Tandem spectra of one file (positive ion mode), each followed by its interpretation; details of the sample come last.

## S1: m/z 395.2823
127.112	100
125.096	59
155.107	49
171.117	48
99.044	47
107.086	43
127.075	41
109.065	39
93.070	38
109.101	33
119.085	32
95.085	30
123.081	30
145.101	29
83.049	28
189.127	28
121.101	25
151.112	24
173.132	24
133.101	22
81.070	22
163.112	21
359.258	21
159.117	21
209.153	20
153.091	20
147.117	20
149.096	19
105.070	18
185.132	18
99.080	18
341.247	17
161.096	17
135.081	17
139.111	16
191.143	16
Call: By mass alone: 173.132 C13H17+, 171.117 C13H15+, 163.112 C11H15O+, 159.117 C12H15+, 155.107 C9H15O2+, 153.091 C9H13O2+, 151.112 C10H15O+, 149.096 C10H13O+, 147.117 C11H15+, 145.101 C11H13+, 139.111 C9H15O+, 135.081 C9H11O+, 127.112 C8H15O+, 127.075 C7H11O2+, 125.096 C8H13O+, 123.081 C8H11O+, 121.101 C9H13+, 119.085 C9H11+, 109.101 C8H13+, 109.065 C7H9O+, 107.086 C8H11+, 105.070 C8H9+, 99.080 C6H11O+, 99.044 C5H7O2+, 95.085 C7H11+, 93.070 C7H9+, 83.049 C5H7O+, 81.070 C6H9+. Formula candidates: C20H43O5S+ (score 0.36, explains 100%). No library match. Observed at 4.2 min.

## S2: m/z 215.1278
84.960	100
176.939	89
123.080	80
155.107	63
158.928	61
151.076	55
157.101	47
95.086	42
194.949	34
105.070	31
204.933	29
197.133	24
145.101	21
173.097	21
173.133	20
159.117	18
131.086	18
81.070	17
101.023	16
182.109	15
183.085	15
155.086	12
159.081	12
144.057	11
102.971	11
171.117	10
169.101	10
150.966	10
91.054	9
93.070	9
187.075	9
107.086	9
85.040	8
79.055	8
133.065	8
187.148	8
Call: The ion is C11H19O4+. A better scan would help confirm this. Much of the strong signal is not assigned to this ion. Observed at 3.5 min.

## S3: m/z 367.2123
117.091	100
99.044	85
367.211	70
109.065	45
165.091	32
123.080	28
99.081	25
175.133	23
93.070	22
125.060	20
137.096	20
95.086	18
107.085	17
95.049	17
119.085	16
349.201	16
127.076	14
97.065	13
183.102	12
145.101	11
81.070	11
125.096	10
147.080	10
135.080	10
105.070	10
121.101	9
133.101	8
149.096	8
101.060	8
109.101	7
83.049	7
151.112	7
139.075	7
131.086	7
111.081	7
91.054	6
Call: Ion formula probably C20H31O6+. A better scan would help confirm this. Observed at 3.7 min.
Peak formulas, by exact mass: 81.070 C6H9+ | 83.049 C5H7O+ | 91.054 C7H7+ | 93.070 C7H9+ | 95.049 C6H7O+ | 95.086 C7H11+ | 97.065 C6H9O+ | 99.044 C5H7O2+ | 99.081 C6H11O+ | 101.060 C5H9O2+ | 105.070 C8H9+ | 107.085 C8H11+ | 109.065 C7H9O+ | 109.101 C8H13+ | 111.081 C7H11O+ | 117.091 C6H13O2+ | 119.085 C9H11+ | 121.101 C9H13+ | 123.080 C8H11O+ | 125.060 C7H9O2+ | 125.096 C8H13O+ | 127.076 C7H11O2+ | 131.086 C10H11+ | 135.080 C9H11O+ | 137.096 C9H13O+ | 139.075 C8H11O2+ | 145.101 C11H13+ | 147.080 C10H11O+ | 149.096 C10H13O+ | 151.112 C10H15O+ | 165.091 C10H13O2+ | 175.133 C9H19O3+ | 183.102 C10H15O3+ | 349.201 C20H29O5+ | 367.211 C20H31O6+ precursor

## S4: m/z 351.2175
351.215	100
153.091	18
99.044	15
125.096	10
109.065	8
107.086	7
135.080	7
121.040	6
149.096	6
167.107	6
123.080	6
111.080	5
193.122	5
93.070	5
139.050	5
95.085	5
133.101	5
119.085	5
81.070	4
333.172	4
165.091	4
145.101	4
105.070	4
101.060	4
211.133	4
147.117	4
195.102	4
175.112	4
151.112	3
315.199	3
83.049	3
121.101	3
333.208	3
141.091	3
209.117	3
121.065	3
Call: Ion C20H31O5+, likely [M+H]+ of C20H30O5; structure open. Observed at 3.6 min.
Peak formulas, by exact mass: 81.070 C6H9+ | 83.049 C5H7O+ | 93.070 C7H9+ | 95.085 C7H11+ | 99.044 C5H7O2+ | 101.060 C5H9O2+ | 105.070 C8H9+ | 107.086 C8H11+ | 109.065 C7H9O+ | 111.080 C7H11O+ | 119.085 C9H11+ | 121.065 C8H9O+ | 121.101 C9H13+ | 123.080 C8H11O+ | 125.096 C8H13O+ | 135.080 C9H11O+ | 141.091 C8H13O2+ | 145.101 C11H13+ | 147.117 C11H15+ | 149.096 C10H13O+ | 151.112 C10H15O+ | 153.091 C9H13O2+ | 165.091 C10H13O2+ | 167.107 C10H15O2+ | 175.112 C12H15O+ | 193.122 C12H17O2+ | 195.102 C11H15O3+ | 209.117 C12H17O3+ | 211.133 C12H19O3+ | 351.215 C20H31O5+ precursor

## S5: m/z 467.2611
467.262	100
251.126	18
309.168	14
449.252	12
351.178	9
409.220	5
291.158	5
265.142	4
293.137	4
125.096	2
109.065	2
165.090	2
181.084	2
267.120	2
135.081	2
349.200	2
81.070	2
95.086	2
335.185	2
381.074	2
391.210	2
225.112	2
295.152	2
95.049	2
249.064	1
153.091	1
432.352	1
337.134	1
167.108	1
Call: Ion C23H40NaO8+, likely [M+Na]+ of C23H40O8; structure open. A better scan would help confirm this. Observed at 3.6 min.
Peak formulas, by exact mass: 81.070 C6H9+ | 95.049 C6H7O+ | 95.086 C7H11+ | 109.065 C7H9O+ | 125.096 C8H13O+ | 135.081 C9H11O+ | 153.091 C9H13O2+ | 165.090 C10H13O2+ | 181.084 C8H14NaO3+ | 225.112 C12H17O4+ | 251.126 C12H20NaO4+ | 265.142 C13H22NaO4+ | 267.120 C12H20NaO5+ | 293.137 C14H22NaO5+ | 295.152 C14H24NaO5+ | 309.168 C15H26NaO5+ | 349.200 C20H29O5+ | 351.178 C17H28NaO6+ | 409.220 C20H34NaO7+ | 449.252 C23H38NaO7+ | 467.262 C23H40NaO8+ precursor

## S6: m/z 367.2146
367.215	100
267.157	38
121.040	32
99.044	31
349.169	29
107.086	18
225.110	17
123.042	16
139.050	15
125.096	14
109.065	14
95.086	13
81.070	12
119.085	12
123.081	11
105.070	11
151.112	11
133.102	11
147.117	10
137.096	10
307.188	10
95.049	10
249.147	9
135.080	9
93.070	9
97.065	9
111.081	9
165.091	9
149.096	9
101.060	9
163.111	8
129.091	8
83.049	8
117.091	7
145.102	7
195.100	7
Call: By mass alone: 163.111 C11H15O+, 151.112 C10H15O+, 149.096 C10H13O+, 147.117 C11H15+, 145.102 C11H13+, 139.050 C6H7N2O2+, 137.096 C9H13O+, 135.080 C9H11O+, 129.091 C7H13O2+, 125.096 C8H13O+, 123.081 C8H11O+, 119.085 C9H11+, 117.091 C6H13O2+, 111.081 C7H11O+, 109.065 C7H9O+, 107.086 C8H11+, 105.070 C8H9+, 101.060 C5H9O2+, 99.044 C5H7O2+, 97.065 C6H9O+, 95.086 C7H11+, 95.049 C6H7O+, 93.070 C7H9+, 83.049 C5H7O+, 81.070 C6H9+. No confident formula. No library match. Observed at 3.7 min.

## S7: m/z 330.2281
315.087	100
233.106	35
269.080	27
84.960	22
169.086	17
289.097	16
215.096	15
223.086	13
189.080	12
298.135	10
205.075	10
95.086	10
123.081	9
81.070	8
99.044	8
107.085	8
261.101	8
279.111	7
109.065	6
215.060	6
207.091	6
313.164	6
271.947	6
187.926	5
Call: Ion formula probably C17H32NO5+. A better scan would help confirm this. Much of the strong signal is not assigned to this ion. Observed at 3.8 min.

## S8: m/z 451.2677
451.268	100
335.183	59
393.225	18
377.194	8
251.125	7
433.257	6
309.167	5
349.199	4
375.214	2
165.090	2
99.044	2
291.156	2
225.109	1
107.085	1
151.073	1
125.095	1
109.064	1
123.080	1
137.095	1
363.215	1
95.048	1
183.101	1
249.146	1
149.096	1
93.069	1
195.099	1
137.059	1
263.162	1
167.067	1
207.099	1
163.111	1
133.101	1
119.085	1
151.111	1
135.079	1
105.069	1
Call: Formula candidates: C23H40NaO7+ (score 0.28, explains 84%). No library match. Observed at 4.0 min.

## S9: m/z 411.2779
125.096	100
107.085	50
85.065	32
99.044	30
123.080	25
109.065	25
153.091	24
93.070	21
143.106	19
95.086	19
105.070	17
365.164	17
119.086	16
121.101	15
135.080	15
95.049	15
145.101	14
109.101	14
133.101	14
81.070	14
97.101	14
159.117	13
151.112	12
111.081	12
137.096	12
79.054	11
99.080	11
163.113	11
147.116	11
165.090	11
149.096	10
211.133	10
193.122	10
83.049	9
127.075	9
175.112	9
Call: By mass alone: 159.117 C12H15+, 153.091 C9H13O2+, 151.112 C10H15O+, 149.096 C10H13O+, 147.116 C11H15+, 145.101 C11H13+, 143.106 C8H15O2+, 137.096 C9H13O+, 135.080 C9H11O+, 127.075 C7H11O2+, 125.096 C8H13O+, 123.080 C8H11O+, 121.101 C9H13+, 119.086 C9H11+, 111.081 C7H11O+, 109.101 C8H13+, 109.065 C7H9O+, 107.085 C8H11+, 105.070 C8H9+, 99.080 C6H11O+, 99.044 C5H7O2+, 97.101 C7H13+, 95.086 C7H11+, 95.049 C6H7O+, 93.070 C7H9+, 85.065 C5H9O+, 83.049 C5H7O+, 81.070 C6H9+, 79.054 C6H7+. No confident formula. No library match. Observed at 4.0 min.

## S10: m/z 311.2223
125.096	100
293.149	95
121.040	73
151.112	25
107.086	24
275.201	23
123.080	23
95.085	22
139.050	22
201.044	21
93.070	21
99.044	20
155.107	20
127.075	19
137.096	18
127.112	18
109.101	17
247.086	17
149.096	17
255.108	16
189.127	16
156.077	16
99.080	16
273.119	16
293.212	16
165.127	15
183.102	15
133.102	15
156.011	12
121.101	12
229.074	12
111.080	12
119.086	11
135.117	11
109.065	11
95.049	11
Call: The ion is C18H31O4+. A better scan would help confirm this. Observed at 3.6 min.
Peak formulas, by exact mass: 93.070 C7H9+ | 95.049 C6H7O+ | 95.085 C7H11+ | 99.044 C5H7O2+ | 99.080 C6H11O+ | 107.086 C8H11+ | 109.065 C7H9O+ | 109.101 C8H13+ | 111.080 C7H11O+ | 119.086 C9H11+ | 121.101 C9H13+ | 123.080 C8H11O+ | 125.096 C8H13O+ | 127.075 C7H11O2+ | 127.112 C8H15O+ | 135.117 C10H15+ | 137.096 C9H13O+ | 149.096 C10H13O+ | 151.112 C10H15O+ | 155.107 C9H15O2+ | 165.127 C11H17O+ | 183.102 C10H15O3+ | 275.201 C18H27O2+ | 293.212 C18H29O3+

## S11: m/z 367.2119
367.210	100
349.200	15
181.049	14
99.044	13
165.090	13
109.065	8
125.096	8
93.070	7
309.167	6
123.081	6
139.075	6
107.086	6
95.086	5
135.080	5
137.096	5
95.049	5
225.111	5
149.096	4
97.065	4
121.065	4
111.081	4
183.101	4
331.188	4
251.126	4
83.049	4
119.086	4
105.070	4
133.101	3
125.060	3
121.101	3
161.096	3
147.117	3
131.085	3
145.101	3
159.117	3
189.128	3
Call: Ion formula probably C20H31O6+. A better scan would help confirm this. Observed at 3.6 min.
Peak formulas, by exact mass: 83.049 C5H7O+ | 93.070 C7H9+ | 95.049 C6H7O+ | 95.086 C7H11+ | 97.065 C6H9O+ | 99.044 C5H7O2+ | 105.070 C8H9+ | 107.086 C8H11+ | 109.065 C7H9O+ | 111.081 C7H11O+ | 119.086 C9H11+ | 121.065 C8H9O+ | 121.101 C9H13+ | 123.081 C8H11O+ | 125.060 C7H9O2+ | 125.096 C8H13O+ | 131.085 C10H11+ | 135.080 C9H11O+ | 137.096 C9H13O+ | 139.075 C8H11O2+ | 145.101 C11H13+ | 147.117 C11H15+ | 149.096 C10H13O+ | 159.117 C12H15+ | 161.096 C11H13O+ | 181.049 C9H9O4+ | 183.101 C10H15O3+ | 189.128 C13H17O+ | 225.111 C12H17O4+ | 349.200 C20H29O5+ | 367.210 C20H31O6+ precursor

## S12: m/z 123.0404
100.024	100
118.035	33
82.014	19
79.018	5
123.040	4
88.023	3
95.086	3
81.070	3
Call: The ion is C2H7N2O4+. May be an in-source fragment. Much of the strong signal is not assigned to this ion. Observed at 3.5 min.

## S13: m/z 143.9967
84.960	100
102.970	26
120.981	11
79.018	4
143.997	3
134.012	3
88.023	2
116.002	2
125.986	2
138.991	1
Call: Probably not a sample metabolite as such: calcium adduct ion, CaC3H6NO3+. Observed at 4.0 min.

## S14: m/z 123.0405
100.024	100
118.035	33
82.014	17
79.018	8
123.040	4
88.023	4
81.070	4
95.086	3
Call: Probably not a sample metabolite as such: magnesium adduct ion, MgC4H7N2O+. Observed at 3.7 min.

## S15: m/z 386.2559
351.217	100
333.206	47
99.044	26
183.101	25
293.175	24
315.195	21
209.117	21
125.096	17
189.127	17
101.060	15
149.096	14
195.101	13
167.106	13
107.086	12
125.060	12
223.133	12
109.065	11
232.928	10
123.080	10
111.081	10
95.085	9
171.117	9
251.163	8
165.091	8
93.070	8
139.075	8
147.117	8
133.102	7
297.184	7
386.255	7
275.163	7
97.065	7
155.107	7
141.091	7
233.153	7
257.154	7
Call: By mass alone: 171.117 C13H15+, 155.107 C9H15O2+, 149.096 C10H13O+, 147.117 C11H15+, 141.091 C8H13O2+, 125.096 C8H13O+, 125.060 C7H9O2+, 123.080 C8H11O+, 111.081 C7H11O+, 109.065 C7H9O+, 107.086 C8H11+, 101.060 C5H9O2+, 99.044 C5H7O2+, 97.065 C6H9O+, 95.085 C7H11+, 93.070 C7H9+. No confident formula. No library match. Observed at 4.0 min.

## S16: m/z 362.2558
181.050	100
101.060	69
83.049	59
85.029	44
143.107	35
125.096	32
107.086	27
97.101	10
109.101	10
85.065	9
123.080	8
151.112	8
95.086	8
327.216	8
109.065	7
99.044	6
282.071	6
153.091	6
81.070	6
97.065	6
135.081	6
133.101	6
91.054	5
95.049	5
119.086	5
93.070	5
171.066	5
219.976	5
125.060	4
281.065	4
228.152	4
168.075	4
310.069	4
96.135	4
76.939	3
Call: By mass alone: 153.091 C9H13O2+, 151.112 C10H15O+, 143.107 C8H15O2+, 125.096 C8H13O+, 123.080 C8H11O+, 109.101 C8H13+, 109.065 C7H9O+, 107.086 C8H11+, 101.060 C5H9O2+, 99.044 C5H7O2+, 97.101 C7H13+, 97.065 C6H9O+, 95.086 C7H11+, 95.049 C6H7O+, 91.054 C7H7+, 85.065 C5H9O+, 85.029 C4H5O2+, 83.049 C5H7O+, 81.070 C6H9+. No confident formula. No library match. Observed at 3.7 min.

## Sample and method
Source given for the study: Homo sapiens
MS platform: Q Exactive
Material: surface swab
Extract: ethanol
Setting: house
Data set: Homechem LCMS data
